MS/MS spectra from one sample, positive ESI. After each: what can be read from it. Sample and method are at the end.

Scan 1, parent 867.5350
867.5317	12	precursor
572.3443	4	C30H46N5O6+
492.3180	4
473.2758	100
395.2663	7
393.2505	3
376.2238	12
367.2708	3
360.1919	5
342.1812	3
296.1974	20	C15H26N3O3+
279.1710	6	C15H23N2O3+
245.1288	8	C14H17N2O2+
217.1337	7	C13H17N2O+
197.1284	19	C10H17N2O2+
169.1335	15	C9H17N2O+
126.0548	2
120.0806	5	C8H10N+
98.0599	3
Assignment: Best ion formula, uncertain: C45H71N8O9+. RT 376 s.

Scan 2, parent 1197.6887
1197.6804	9	precursor
725.4171	22
707.4061	14
626.3510	4
608.3400	5
572.3440	4
496.3123	3
473.2755	100
397.2450	4
395.2660	4
376.2238	9
360.1917	3
331.1611	4
298.1763	4
296.1974	12	C15H26N3O3+
279.1709	5	C15H23N2O3+
245.1286	5	C14H17N2O2+
230.1136	6	C9H16N3O4+
217.1336	6	C13H17N2O+
197.1284	11	C10H17N2O2+
169.1335	10	C9H17N2O+
120.0807	4
Assignment: Best ion formula, uncertain: C58H93N12O15+. RT 368 s.

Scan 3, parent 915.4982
910.6763	4
787.0939	4
627.3528	34
533.2768	8
386.2109	11	C26H28NO2+
383.2314	100
337.2229	7
289.1559	40
286.1779	17	C14H20N7+
261.1606	48	C15H21N2O2+
245.1295	10
229.1555	60	C11H21N2O3+
217.1343	15	C13H17N2O+
162.0915	14	C10H12NO+
155.0816	7	C7H11N2O2+
127.0865	5	C6H11N2O+
121.0165	2
Assignment: C48H67N8O10+; most likely C48H66N8O10 as [M+H]+. No structure assigned. RT 372 s.

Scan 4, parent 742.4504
625.3825	27
597.3853	13	C30H53N4O8+
512.2979	22
484.3003	18	C24H42N3O7+
473.2817	8
441.3159	65
399.2102	14	C31H27+
371.2144	14	C13H31N4O8+
370.2182	8
324.2343	30	C11H30N7O4+
302.1551	11
284.1445	24	C9H22N3O7+
231.1748	28	C16H23O+
223.1478	11	C17H19+
217.1379	17
211.1478	69	C16H19+
195.1517	8
183.1523	100
155.0837	22
127.0884	29
120.0825	18
86.0977	17
Assignment: The ion is C38H60N7O8+. Class: Polypeptides. RT 361 s.

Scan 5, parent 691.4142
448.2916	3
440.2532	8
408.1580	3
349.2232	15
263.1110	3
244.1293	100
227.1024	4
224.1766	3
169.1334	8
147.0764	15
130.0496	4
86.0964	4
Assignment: Small ions: 169.1334 C9H17N2O+, 147.0764 C5H11N2O3+. No formula scored well. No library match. RT 361 s.

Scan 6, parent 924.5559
924.5602	8	precursor
473.2754	100
452.2872	15
424.2919	7
407.2648	3
376.2235	13
360.1915	4
353.2185	12
342.1787	3
325.2231	8
308.1973	5	C16H26N3O3+
279.1704	8	C15H23N2O3+
254.1489	10	C12H20N3O3+
245.1293	4
226.1552	6	C11H20N3O2+
217.1345	7
209.1292	3
197.1276	5	C10H17N2O2+
169.1331	8	C9H17N2O+
155.0811	7	C7H11N2O2+
127.0865	5	C6H11N2O+
120.0802	6	C8H10N+
Assignment: Best ion formula, uncertain: C47H74N9O10+. RT 371 s.

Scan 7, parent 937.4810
937.4830	100	precursor
824.4004	31
819.0455	7
712.3585	7
530.3001	17
483.8789	6
365.2213	9
337.2244	16
211.1447	7
183.1494	12	C10H19N2O+
155.0814	7	C7H11N2O2+
143.0470	4	C8H8NaO+
136.0767	5
127.0699	4
120.0811	5	C8H10N+
Assignment: Best ion formula, uncertain: C48H66N8NaO10+. This ion alone may not settle the call. RT 372 s.

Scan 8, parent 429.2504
361.3564	6
346.3268	6
331.2349	6
316.1674	22
312.1742	9
298.1795	100	C19H24NO2+
227.1564	52
171.0931	35
158.0850	41
144.0816	9	C10H10N+
132.0812	7	C9H10N+
86.0969	32	C5H12N+
73.9344	5
72.0812	6	C4H10N+
Assignment: Best ion formula, uncertain: C23H33N4O4+. A better scan would help confirm this. RT 382 s.

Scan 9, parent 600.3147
372.1691	17	C20H24N2O5+•
326.2087	23	C17H24N7+
275.1154	54
247.1199	100
234.9332	5
229.1559	28
211.1449	46	C11H19N2O2+
202.7693	5
183.1499	57	C10H19N2O+
116.0705	20	C5H10NO2+
Assignment: Best ion formula, uncertain: C29H42N7O7+. RT 377 s.

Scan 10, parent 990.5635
990.5607	100	precursor
946.5352	44
928.5175	1
889.5167	3
877.4761	9	C43H66N8NaO10+
833.4509	35	C41H62N8NaO9+
787.4456	5
776.4294	2
736.2503	1
730.3996	1
686.3840	12
594.3240	2
589.3348	2
580.3128	2
495.2598	2
490.2981	1
481.2386	2
474.2672	1
446.2737	5
382.1765	2
110.0670	1
110.0582	2	C4H9NNaO+
Assignment: [M+Na]+ of C49H77N9O11; a weak lead is CC(C)CC(NC(=O)C(Cc1ccccc1)NC(=O)C1CCCN1C(=O)C1CCCN1C(=O)C(NC(=O)C(NC(=O)C(NC(=O)C1CCCN1C(=O)C(N)C(C)O)C(C)C)C(C)C)C(C)C)C(=O)O or something close to it. Class: Polypeptides. RT 374 s.
Ranked candidates for C49H77N9O11 [M+Na]+: CC(C)CC(NC(=O)C(Cc1ccccc1)NC(=O)C1CCCN1C(=O)C1CCCN1C(=O)C(NC(=O)C(NC(=O)C(NC(=O)C1CCCN1C(=O)C(N)C(C)O)C(C)C)C(C)C)C(C)C)C(=O)O (0.19); none of these (0.81)

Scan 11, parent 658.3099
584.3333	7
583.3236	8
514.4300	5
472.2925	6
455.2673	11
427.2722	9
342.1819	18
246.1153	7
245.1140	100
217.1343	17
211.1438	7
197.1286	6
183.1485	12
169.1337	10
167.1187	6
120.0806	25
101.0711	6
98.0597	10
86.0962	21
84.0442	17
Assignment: Small ions: 169.1337 C9H17N2O+, 120.0806 C8H10N+, 101.0711 C4H9N2O+, 86.0962 C5H12N+, 84.0442 C4H6NO+. Possible markers: 120.0806 (phenylalanine immonium), 86.0962 (leucine or isoleucine immonium), 84.0442 (glutamate or glutamine fragment). No formula scored well. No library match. RT 377 s.

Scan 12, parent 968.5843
968.5771	12	precursor
572.3442	5
496.3125	17
478.3022	4
473.2753	100
468.3179	4
397.2450	19
395.2660	3
376.2235	11
369.2500	5
360.1916	5
298.1765	18
296.1974	8	C15H26N3O3+
280.1659	4	C14H22N3O3+
279.1709	6	C15H23N2O3+
245.1286	7	C14H17N2O2+
217.1336	7	C13H17N2O+
199.1077	4	C9H15N2O3+
197.1284	7	C10H17N2O2+
171.1128	4
169.1335	7	C9H17N2O+
120.0806	5	C8H10N+
Assignment: [M+H]+ of C49H77N9O11; a weak lead is CC(C)CC(NC(=O)C(Cc1ccccc1)NC(=O)C1CCCN1C(=O)C1CCCN1C(=O)C(NC(=O)C(NC(=O)C(NC(=O)C1CCCN1C(=O)C(N)C(C)O)C(C)C)C(C)C)C(C)C)C(=O)O or something close to it. Class: Polypeptides. RT 373 s.
Ranked candidates for C49H77N9O11 [M+H]+: CC(C)CC(NC(=O)C(Cc1ccccc1)NC(=O)C1CCCN1C(=O)C1CCCN1C(=O)C(NC(=O)C(NC(=O)C(NC(=O)C1CCCN1C(=O)C(N)C(C)O)C(C)C)C(C)C)C(C)C)C(=O)O (0.29); none of these (0.71)

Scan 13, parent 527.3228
527.3246	24	precursor
430.2732	12	C27H34N4O+•
299.1762	27	C18H23N2O2+
271.1818	100
266.8378	6
229.1554	39	C11H21N2O3+
226.1565	6
174.1281	28	C12H16N+
152.1059	6
124.1121	98	C8H14N+
90.9325	5
Assignment: Best ion formula, uncertain: C29H43N4O5+. RT 376 s.

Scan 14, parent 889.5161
889.5140	100	precursor
776.4293	41	C39H59N7NaO8+
730.4213	6
644.8422	3
629.3631	18
532.3160	3
500.2954	3
481.2423	3
389.2515	5
375.0126	3
298.1214	2
Assignment: C45H70N8NaO9+; most likely C45H70N8O9 as [M+Na]+. No structure assigned. This ion alone may not settle the call. RT 376 s.

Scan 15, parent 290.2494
290.2494	19	precursor
215.8650	3
205.0498	7
198.1855	29	C12H24NO+
91.0541	100	C7H7+
80.1067	2
58.0650	36	C3H8N+
Assignment: C19H32NO+; most likely C19H32NO as [M]+. No structure assigned. Class: Benzene and substituted derivatives. RT 356 s.
Ranked candidates for C19H32NO [M]+: CC(=O)CCCCCCCC[N+](C)(C)Cc1ccccc1 (in silico) (0.23); none of these (0.77)

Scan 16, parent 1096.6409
1096.6320	13	precursor
1027.5098	4
624.3746	21
606.3613	12
572.3379	7
525.3058	5
515.2051	4
508.2789	5
473.2778	100
409.2111	4
376.2266	9
360.1957	5
296.1985	16
279.1711	6	C15H23N2O3+
259.1415	4
245.1297	5
230.1133	4	C9H16N3O4+
217.1344	9	C13H17N2O+
212.1031	5	C9H14N3O3+
197.1293	11	C10H17N2O2+
169.1338	11	C9H17N2O+
120.0806	5	C8H10N+
Assignment: Best ion formula, uncertain: C54H86N11O13+. RT 370 s.

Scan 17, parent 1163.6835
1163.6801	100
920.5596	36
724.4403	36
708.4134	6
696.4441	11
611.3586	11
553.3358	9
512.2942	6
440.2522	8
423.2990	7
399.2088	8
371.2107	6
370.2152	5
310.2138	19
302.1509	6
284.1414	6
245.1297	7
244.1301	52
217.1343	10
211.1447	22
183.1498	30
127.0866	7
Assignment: Small ions: 127.0866 C6H11N2O+. No formula scored well. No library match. RT 366 s.

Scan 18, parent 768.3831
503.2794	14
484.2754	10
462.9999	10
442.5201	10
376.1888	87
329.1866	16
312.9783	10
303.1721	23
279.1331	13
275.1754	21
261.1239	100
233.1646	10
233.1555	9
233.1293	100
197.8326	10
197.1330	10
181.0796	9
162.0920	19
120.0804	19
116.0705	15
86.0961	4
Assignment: Small ions: 120.0804 C8H10N+, 116.0705 C5H10NO2+. Possible markers: 120.0804 (phenylalanine immonium). No formula scored well. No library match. RT 363 s.

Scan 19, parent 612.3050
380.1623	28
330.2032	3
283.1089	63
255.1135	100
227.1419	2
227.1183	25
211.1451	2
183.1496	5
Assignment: Formula candidates: C34H43N3NaO6+ (score 0.11, explains 95%). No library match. RT 356 s.

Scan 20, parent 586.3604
586.3613	7	precursor
473.2747	3
421.2806	2
376.2236	6	C20H30N3O4+
324.2281	10	C17H30N3O3+
306.2179	3
263.1389	100	C14H19N2O3+
211.1440	29	C11H19N2O2+
183.1489	29	C10H19N2O+
86.0961	21	C5H12N+
Assignment: [M+H]+ of C31H47N5O6; a weak lead is CC(C)CC(N)C(=O)N1CCCC1C(=O)NC(CC(C)C)C(=O)N1CCCC1C(=O)NC(Cc1ccccc1)C(=O)O or something close to it. RT 354 s.
Ranked candidates for C31H47N5O6 [M+H]+: CC(C)CC(N)C(=O)N1CCCC1C(=O)NC(CC(C)C)C(=O)N1CCCC1C(=O)NC(Cc1ccccc1)C(=O)O (0.34); none of these (0.66)

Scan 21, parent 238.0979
238.0988	71	precursor
221.0719	11
211.0874	69	C13H11N2O+
210.1028	9	C13H12N3+
210.0816	7
209.0718	37
198.0796	16	C12H10N2O+•
197.0711	7	C12H9N2O+
193.0769	18	C13H9N2+
184.0764	22	C12H10NO+
183.0922	26	C12H11N2+
183.0557	11	C11H7N2O+
181.0765	12	C12H9N2+
169.0770	7
168.0815	13	C12H10N+
166.0654	28	C12H8N+
156.0807	10	C11H10N+
154.0654	19	C11H8N+
132.0447	22	C8H6NO+
105.0449	13	C6H5N2+
56.0495	100	C3H6N+
55.9344	11
Assignment: Best ion formula, uncertain: C14H12N3O+. This spectrum alone may not be enough to confirm it. RT 381 s.

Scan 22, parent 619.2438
596.0861	6
504.1835	7
360.1951	6
357.1125	100	C15H21N2O6S+
329.1175	13
245.1295	14
232.0647	41
229.1558	6
217.1347	20
214.0532	7	C9H12NO3S+
208.0191	5	C4H6N3O7+
116.0706	51	C5H10NO2+
111.8596	5
102.0370	5	C4H8NS+
86.0965	6	C5H12N+
Assignment: Best ion formula, uncertain: C29H39N4O9S+. RT 372 s.

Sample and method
Source: Escherichia coli
Instrument: Orbitrap ID-X
Study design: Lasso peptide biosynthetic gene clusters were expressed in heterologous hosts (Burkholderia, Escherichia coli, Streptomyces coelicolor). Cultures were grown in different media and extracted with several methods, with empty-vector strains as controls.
Sample metadata: extract: methanol pellet extraction; medium: LB; method: Orbitrap ID-X LC-MS/MS
Data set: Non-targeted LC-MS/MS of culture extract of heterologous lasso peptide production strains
